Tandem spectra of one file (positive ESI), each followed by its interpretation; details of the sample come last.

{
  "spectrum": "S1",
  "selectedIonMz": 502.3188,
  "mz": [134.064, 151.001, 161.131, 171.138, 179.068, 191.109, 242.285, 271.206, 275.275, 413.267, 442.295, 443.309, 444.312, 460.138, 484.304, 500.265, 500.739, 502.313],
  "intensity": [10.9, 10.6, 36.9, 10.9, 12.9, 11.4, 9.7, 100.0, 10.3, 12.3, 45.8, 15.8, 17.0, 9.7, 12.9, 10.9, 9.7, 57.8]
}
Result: Losses from the precursor: C2H4O2 to 442.295. Fragments with one fitting formula: 161.131 C12H17+. No formula scored well. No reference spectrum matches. tR 273 s.

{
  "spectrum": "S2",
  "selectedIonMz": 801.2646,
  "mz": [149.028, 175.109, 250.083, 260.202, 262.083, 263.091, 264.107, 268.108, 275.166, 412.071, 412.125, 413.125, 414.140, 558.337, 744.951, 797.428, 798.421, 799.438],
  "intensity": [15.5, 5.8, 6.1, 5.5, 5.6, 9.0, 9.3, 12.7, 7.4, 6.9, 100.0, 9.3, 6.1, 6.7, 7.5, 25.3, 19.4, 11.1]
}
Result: [2M+Na]+ of C22H19N3O4; probably Tadalafil, CN1CC(=O)N2C(Cc3c([nH]c4ccccc34)C2c2ccc3c(c2)OCO3)C1=O or a near isomer. This ion alone may not settle the call. tR 257 s.
Annotated peaks: 175.109 = C10H16NaO+; 250.083 = C14H13NNaO2+; 262.083 = C15H13NNaO2+

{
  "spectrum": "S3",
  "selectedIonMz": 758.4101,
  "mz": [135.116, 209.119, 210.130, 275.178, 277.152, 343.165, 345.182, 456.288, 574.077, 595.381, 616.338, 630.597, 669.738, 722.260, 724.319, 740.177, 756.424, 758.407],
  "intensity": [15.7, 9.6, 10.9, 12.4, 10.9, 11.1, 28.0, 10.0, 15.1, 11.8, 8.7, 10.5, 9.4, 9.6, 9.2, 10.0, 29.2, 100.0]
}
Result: Fragments with one fitting formula: 135.116 C10H15+. No formula scored well. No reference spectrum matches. tR 255 s.

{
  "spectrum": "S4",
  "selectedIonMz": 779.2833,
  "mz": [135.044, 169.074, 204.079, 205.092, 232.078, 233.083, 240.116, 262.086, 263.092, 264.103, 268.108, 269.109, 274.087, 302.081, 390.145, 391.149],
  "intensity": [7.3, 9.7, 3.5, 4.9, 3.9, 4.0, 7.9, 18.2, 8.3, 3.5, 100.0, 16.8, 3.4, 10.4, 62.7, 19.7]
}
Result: [2M+H]+ of C22H19N3O4; a weak lead is Tadalafil, CN1CC(=O)N2C(Cc3c([nH]c4ccccc34)C2c2ccc3c(c2)OCO3)C1=O or something close to it. This ion alone may not settle the call. tR 257 s.
Annotated peaks: 135.044 = C8H7O2+; 205.092 = C6H13N4O4+; 262.086 = C17H12NO2+; 302.081 = C19H12NO3+

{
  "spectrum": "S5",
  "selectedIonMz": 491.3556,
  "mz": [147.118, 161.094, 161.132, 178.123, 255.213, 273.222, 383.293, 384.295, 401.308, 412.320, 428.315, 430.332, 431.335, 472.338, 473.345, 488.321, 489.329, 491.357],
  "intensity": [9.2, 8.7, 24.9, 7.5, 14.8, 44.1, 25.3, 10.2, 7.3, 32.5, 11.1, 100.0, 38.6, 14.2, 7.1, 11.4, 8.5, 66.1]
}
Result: Composition C29H48NO5+; not identified further. The selected precursor is its M+1 isotope peak. tR 259 s.

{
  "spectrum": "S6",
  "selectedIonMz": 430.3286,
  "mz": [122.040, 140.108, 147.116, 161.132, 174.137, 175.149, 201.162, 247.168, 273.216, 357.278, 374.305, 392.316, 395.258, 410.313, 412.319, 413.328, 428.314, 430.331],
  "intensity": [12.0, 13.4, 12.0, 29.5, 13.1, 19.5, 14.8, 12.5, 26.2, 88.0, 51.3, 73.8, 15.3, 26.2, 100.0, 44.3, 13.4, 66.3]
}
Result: Fragments with one fitting formula: 161.132 C12H17+, 147.116 C11H15+. No formula scored well. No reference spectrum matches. tR 274 s.

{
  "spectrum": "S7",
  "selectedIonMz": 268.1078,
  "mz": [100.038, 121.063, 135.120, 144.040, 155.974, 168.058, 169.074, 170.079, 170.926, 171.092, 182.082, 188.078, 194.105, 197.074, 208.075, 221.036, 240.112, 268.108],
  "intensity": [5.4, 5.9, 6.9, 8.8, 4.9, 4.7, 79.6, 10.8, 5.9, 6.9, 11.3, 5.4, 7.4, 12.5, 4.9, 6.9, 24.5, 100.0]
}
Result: Tentative composition C15H14N3O2+. tR 257 s.

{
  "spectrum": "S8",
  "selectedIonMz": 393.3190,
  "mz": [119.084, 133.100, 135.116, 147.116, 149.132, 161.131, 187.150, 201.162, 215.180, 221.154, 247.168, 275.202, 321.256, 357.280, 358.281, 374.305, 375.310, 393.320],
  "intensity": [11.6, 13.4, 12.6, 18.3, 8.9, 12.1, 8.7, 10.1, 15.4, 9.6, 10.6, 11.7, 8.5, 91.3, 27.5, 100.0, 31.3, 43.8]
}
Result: Fragments with one fitting formula: 161.131 C12H17+, 149.132 C11H17+, 147.116 C11H15+, 135.116 C10H15+, 133.100 C10H13+, 119.084 C9H11+. No formula scored well. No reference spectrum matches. tR 266 s.

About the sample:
Organism or sample type: Homo sapiens
Instrument: maXis impact HD
Extract: 90% ethanol-water
Material: stool (fecal swab)
Method: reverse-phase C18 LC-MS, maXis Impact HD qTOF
Dataset: American Gut Phase 1 - Metabolomics
